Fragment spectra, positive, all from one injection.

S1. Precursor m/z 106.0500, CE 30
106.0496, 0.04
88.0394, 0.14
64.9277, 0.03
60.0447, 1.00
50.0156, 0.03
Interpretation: [M+H]+ of C3H7NO3; best candidate, uncertain: SERINE, NC(CO)C(=O)O. Confidence 0.62. RT 646 s.
Chance of each structure for C3H7NO3 [M+H]+: SERINE, NC(CO)C(=O)O 0.62; something else 0.38
Annotated peaks: m/z 106.0496 C3H8NO3+ precursor; m/z 88.0394 C3H6NO2+ loss of H2O; m/z 60.0447 C2H6NO+ loss of CH2O2

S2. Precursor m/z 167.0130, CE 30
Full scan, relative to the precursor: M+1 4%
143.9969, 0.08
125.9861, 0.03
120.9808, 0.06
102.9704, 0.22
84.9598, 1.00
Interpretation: Likely inorganic or metal-containing ion. Confidence 0.80. RT 645 s.

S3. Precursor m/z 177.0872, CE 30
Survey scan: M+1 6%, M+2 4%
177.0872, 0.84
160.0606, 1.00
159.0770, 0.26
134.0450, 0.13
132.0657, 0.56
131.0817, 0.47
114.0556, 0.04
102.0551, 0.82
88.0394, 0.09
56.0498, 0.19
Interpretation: [M+H]+ of C6H12N2O4, probably 2-[2-aminoethyl(carboxymethyl)amino]acetic acid, NCCN(CC(=O)O)CC(=O)O. Class: Carboxylic acids and derivatives. Confidence 0.71. RT 651 s.
Chance of each structure for C6H12N2O4 [M+H]+: 2-[2-aminoethyl(carboxymethyl)amino]acetic acid, NCCN(CC(=O)O)CC(=O)O 0.71; Ethylenediaminediacetic acid, O=C(O)CNCCNCC(=O)O 0.04; something else 0.25
Annotated peaks: m/z 177.0872 C6H13N2O4+ precursor; m/z 160.0606 C6H10NO4+ loss of NH3; m/z 159.0770 C6H11N2O3+ loss of H2O; m/z 134.0450 C4H8NO4+ loss of C2H5N; m/z 132.0657 C5H10NO3+ loss of CH3NO; m/z 131.0817 C5H11N2O2+ loss of CH2O2; m/z 102.0551 C4H8NO2+ loss of C2H5NO2; m/z 88.0394 C3H6NO2+ loss of C3H7NO2; m/z 56.0498 C3H6N+ loss of C3H7NO4

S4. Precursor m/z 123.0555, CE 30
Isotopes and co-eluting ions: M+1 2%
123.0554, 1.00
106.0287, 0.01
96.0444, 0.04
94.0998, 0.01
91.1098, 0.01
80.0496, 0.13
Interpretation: [M+H]+ of C6H6N2O, probably Nicotinamide, NC(=O)c1cccnc1. Confidence 0.75. RT 651 s.
Chance of each structure for C6H6N2O [M+H]+: Nicotinamide, NC(=O)c1cccnc1 0.75; something else 0.25
Annotated peaks: m/z 123.0554 C6H7N2O+ precursor; m/z 106.0287 C6H4NO+ loss of NH3; m/z 96.0444 C5H6NO+ loss of HCN; m/z 80.0496 C5H6N+ loss of HNCO

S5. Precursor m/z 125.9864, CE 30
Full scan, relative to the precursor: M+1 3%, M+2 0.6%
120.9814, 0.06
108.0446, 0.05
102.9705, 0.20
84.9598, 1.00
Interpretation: Reads as calcium adduct ion (CaC3H4NO2+). Confidence 0.65. RT 650 s.

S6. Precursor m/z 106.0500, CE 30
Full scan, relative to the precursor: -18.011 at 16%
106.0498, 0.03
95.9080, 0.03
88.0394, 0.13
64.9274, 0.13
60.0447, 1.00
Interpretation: [M+H]+ of C3H7NO3; best candidate, uncertain: SERINE, NC(CO)C(=O)O. Confidence 0.62. RT 650 s.
Chance of each structure for C3H7NO3 [M+H]+: SERINE, NC(CO)C(=O)O 0.62; something else 0.38
Annotated peaks: m/z 106.0498 C3H8NO3+ precursor; m/z 88.0394 C3H6NO2+ loss of H2O; m/z 60.0447 C2H6NO+ loss of CH2O2

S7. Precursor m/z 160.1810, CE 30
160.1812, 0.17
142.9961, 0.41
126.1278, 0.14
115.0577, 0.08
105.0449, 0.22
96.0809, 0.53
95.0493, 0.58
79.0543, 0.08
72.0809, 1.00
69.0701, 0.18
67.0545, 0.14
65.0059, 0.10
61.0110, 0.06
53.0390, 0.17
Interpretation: Composition C8H22N3+; not identified further. The spectrum may be mixed. RT 652 s.

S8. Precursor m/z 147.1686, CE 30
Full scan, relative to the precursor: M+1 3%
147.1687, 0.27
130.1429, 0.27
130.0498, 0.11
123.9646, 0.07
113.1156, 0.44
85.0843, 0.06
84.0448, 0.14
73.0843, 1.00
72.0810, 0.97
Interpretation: Composition C7H20N3+; not identified further. What was isolated is the M+1 isotope of that ion. RT 650 s.

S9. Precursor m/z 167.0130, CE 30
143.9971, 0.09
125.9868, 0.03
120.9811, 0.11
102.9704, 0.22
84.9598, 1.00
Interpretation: Likely inorganic or metal-containing ion. Confidence 0.80. RT 652 s.

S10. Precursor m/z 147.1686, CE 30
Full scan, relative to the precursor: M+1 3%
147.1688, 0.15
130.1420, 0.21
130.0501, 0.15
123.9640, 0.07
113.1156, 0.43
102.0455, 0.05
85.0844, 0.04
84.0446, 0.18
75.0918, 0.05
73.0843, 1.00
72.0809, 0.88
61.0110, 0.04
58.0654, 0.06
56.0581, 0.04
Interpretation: Composition C7H20N3+; not identified further. What was isolated is the M+1 isotope of that ion. RT 653 s.

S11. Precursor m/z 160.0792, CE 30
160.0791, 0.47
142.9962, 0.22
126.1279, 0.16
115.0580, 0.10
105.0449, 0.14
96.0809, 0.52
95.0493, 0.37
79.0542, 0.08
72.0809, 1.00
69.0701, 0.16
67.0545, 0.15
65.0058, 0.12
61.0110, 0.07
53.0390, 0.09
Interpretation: [M+H]+ of C7H13NOS, probably 6-methylsulfinylhexanenitrile, C[S+]([O-])CCCCCC#N. Confidence 0.72. The spectrum may be mixed. RT 653 s.
Chance of each structure for C7H13NOS [M+H]+: 6-methylsulfinylhexanenitrile, C[S+]([O-])CCCCCC#N 0.72; something else 0.28
Annotated peaks: m/z 160.0791 C7H14NOS+ precursor; m/z 115.0580 C6H11S+ loss of CH3NO; m/z 96.0809 C6H10N+ loss of CH4OS; m/z 95.0493 C6H7O+ loss of CH7NS; m/z 79.0542 C6H7+ loss of CH7NOS; m/z 72.0809 C4H10N+ loss of C3H4OS; m/z 69.0701 C5H9+ loss of C2H5NOS; m/z 67.0545 C5H7+ loss of C2H7NOS; m/z 65.0058 CH5OS+ loss of C6H9N; m/z 61.0110 C2H5S+ loss of C5H9NO; m/z 53.0390 C4H5+ loss of C3H9NOS

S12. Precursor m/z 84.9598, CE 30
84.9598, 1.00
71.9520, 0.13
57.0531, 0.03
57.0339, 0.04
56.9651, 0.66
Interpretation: Likely inorganic or metal-containing ion. A better scan would help confirm this. Confidence 0.78. RT 651 s.

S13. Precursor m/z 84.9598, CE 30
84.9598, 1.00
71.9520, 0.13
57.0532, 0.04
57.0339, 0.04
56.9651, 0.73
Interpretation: Likely inorganic or metal-containing ion. Confidence 0.80. RT 647 s.

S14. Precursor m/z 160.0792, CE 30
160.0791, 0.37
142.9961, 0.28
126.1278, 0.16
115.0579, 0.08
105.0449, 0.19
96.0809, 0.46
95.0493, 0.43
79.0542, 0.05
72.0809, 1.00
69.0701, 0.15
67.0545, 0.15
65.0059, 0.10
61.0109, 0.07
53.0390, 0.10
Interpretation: [M+H]+ of C7H13NOS, probably 6-methylsulfinylhexanenitrile, C[S+]([O-])CCCCCC#N. Confidence 0.72. The spectrum may be mixed. RT 649 s.
Chance of each structure for C7H13NOS [M+H]+: 6-methylsulfinylhexanenitrile, C[S+]([O-])CCCCCC#N 0.72; something else 0.28
Annotated peaks: m/z 160.0791 C7H14NOS+ precursor; m/z 115.0579 C6H11S+ loss of CH3NO; m/z 96.0809 C6H10N+ loss of CH4OS; m/z 95.0493 C6H7O+ loss of CH7NS; m/z 79.0542 C6H7+ loss of CH7NOS; m/z 72.0809 C4H10N+ loss of C3H4OS; m/z 69.0701 C5H9+ loss of C2H5NOS; m/z 67.0545 C5H7+ loss of C2H7NOS; m/z 65.0059 CH5OS+ loss of C6H9N; m/z 61.0109 C2H5S+ loss of C5H9NO; m/z 53.0390 C4H5+ loss of C3H9NOS

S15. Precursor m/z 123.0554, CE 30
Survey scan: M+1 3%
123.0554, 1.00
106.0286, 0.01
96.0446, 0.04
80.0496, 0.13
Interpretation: [M+H]+ of C6H6N2O, probably Nicotinamide, NC(=O)c1cccnc1. Confidence 0.75. RT 643 s.
Chance of each structure for C6H6N2O [M+H]+: Nicotinamide, NC(=O)c1cccnc1 0.75; something else 0.25
Annotated peaks: m/z 123.0554 C6H7N2O+ precursor; m/z 106.0286 C6H4NO+ loss of NH3; m/z 96.0446 C5H6NO+ loss of HCN; m/z 80.0496 C5H6N+ loss of HNCO

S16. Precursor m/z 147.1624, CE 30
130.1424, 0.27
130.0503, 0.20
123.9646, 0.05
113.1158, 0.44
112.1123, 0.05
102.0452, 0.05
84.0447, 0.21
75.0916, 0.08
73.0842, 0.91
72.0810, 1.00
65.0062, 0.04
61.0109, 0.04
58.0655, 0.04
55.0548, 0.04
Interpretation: Fragments with one fitting formula: 72.0810 C4H10N+. Formula: undetermined. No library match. The spectrum may be mixed. RT 653 s.

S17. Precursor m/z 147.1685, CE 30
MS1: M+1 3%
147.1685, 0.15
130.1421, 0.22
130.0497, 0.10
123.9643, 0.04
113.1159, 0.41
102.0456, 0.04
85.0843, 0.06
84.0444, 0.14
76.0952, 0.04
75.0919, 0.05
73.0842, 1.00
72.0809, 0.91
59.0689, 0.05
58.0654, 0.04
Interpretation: Composition C7H20N3+; not identified further. What was isolated is the M+1 isotope of that ion. RT 643 s.

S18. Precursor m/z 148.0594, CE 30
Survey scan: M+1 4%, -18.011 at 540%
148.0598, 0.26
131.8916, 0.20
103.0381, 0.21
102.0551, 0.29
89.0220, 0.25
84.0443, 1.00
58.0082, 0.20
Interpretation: Mass differences fit CH3NO to 103.0381, CH2O2 + H2O to 84.0443. Fragments with one fitting formula: 102.0551 C4H8NO2+, 84.0443 C4H6NO+. Formula: undetermined. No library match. RT 645 s.

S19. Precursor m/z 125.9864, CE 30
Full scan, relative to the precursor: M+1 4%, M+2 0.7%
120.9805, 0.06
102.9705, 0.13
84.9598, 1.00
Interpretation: Reads as calcium adduct ion (CaC3H4NO2+). Confidence 0.65. RT 644 s.

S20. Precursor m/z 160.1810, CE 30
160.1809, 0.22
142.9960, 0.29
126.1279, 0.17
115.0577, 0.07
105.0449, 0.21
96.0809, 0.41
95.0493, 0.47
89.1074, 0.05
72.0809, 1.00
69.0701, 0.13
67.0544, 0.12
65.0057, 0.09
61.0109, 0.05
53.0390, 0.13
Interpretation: Composition C8H22N3+; not identified further. The spectrum may be mixed. RT 644 s.

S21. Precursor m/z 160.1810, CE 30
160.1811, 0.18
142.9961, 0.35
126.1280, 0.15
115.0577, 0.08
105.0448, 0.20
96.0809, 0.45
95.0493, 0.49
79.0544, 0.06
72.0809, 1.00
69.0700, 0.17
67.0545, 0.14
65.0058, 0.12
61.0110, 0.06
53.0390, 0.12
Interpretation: Composition C8H22N3+; not identified further. The spectrum may be mixed. RT 648 s.

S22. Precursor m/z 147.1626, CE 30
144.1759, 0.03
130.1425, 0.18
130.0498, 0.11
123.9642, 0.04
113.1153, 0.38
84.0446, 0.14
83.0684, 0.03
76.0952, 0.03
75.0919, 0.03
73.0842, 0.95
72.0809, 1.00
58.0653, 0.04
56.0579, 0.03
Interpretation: Fragments with one fitting formula: 72.0809 C4H10N+. Formula: undetermined. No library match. The spectrum may be mixed. RT 647 s.

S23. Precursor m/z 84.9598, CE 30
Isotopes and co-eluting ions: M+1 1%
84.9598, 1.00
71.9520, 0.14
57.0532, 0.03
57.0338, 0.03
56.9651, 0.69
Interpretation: Likely inorganic or metal-containing ion. Confidence 0.80. RT 643 s.

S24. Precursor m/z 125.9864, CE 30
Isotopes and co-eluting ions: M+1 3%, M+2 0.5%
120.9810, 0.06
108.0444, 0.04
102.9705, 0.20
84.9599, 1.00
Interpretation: Reads as calcium adduct ion (CaC3H4NO2+). Confidence 0.65. RT 647 s.

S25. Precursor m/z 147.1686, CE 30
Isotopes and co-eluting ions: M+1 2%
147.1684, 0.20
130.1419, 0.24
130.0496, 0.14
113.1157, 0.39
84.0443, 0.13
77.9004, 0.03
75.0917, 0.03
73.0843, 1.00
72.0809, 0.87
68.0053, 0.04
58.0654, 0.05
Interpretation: Composition C7H20N3+; not identified further. What was isolated is the M+1 isotope of that ion. RT 646 s.

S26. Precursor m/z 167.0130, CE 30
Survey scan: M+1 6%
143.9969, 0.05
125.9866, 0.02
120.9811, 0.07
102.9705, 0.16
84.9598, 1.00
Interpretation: Likely inorganic or metal-containing ion. Confidence 0.80. RT 649 s.

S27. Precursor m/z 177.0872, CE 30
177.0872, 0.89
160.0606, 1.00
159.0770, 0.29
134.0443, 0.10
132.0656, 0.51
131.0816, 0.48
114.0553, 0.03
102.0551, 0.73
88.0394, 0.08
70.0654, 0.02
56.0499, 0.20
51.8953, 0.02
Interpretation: [M+H]+ of C6H12N2O4, probably 2-[2-aminoethyl(carboxymethyl)amino]acetic acid, NCCN(CC(=O)O)CC(=O)O. Confidence 0.71. RT 647 s.
Chance of each structure for C6H12N2O4 [M+H]+: 2-[2-aminoethyl(carboxymethyl)amino]acetic acid, NCCN(CC(=O)O)CC(=O)O 0.71; Ethylenediaminediacetic acid, O=C(O)CNCCNCC(=O)O 0.04; something else 0.25
Annotated peaks: m/z 177.0872 C6H13N2O4+ precursor; m/z 160.0606 C6H10NO4+ loss of NH3; m/z 159.0770 C6H11N2O3+ loss of H2O; m/z 134.0443 C4H8NO4+ loss of C2H5N; m/z 132.0656 C5H10NO3+ loss of CH3NO; m/z 131.0816 C5H11N2O2+ loss of CH2O2; m/z 102.0551 C4H8NO2+ loss of C2H5NO2; m/z 88.0394 C3H6NO2+ loss of C3H7NO2; m/z 56.0499 C3H6N+ loss of C3H7NO4

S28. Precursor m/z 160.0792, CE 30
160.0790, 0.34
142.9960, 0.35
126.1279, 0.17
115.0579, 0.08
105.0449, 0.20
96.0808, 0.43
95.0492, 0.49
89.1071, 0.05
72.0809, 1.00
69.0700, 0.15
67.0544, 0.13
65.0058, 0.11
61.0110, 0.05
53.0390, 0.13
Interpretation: [M+H]+ of C7H13NOS, probably 6-methylsulfinylhexanenitrile, C[S+]([O-])CCCCCC#N. Confidence 0.72. The spectrum may be mixed. RT 645 s.
Chance of each structure for C7H13NOS [M+H]+: 6-methylsulfinylhexanenitrile, C[S+]([O-])CCCCCC#N 0.72; something else 0.28
Annotated peaks: m/z 160.0790 C7H14NOS+ precursor; m/z 115.0579 C6H11S+ loss of CH3NO; m/z 96.0808 C6H10N+ loss of CH4OS; m/z 95.0492 C6H7O+ loss of CH7NS; m/z 72.0809 C4H10N+ loss of C3H4OS; m/z 69.0700 C5H9+ loss of C2H5NOS; m/z 67.0544 C5H7+ loss of C2H7NOS; m/z 65.0058 CH5OS+ loss of C6H9N; m/z 61.0110 C2H5S+ loss of C5H9NO; m/z 53.0390 C4H5+ loss of C3H9NOS

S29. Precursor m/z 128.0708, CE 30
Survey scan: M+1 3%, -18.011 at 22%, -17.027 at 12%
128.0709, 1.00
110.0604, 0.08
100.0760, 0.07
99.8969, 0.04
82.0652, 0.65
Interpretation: Likely formula C6H9NO2 ([M+H]+, ion C6H10NO2+). Confidence 0.76. RT 653 s.
Annotated peaks: m/z 128.0709 C6H10NO2+ precursor; m/z 110.0604 C6H8NO+ loss of H2O; m/z 100.0760 C5H10NO+ loss of CO; m/z 82.0652 C5H8N+ loss of CH2O2

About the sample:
Species: Arabidopsis thaliana
Acquired on: Thermo Q Exactive HF hybrid Orbitrap
Material: plant tissue
Method: HILIC amide, positive mode
Project: Arabidopsis Nit1 knockout metabolomics
Accession: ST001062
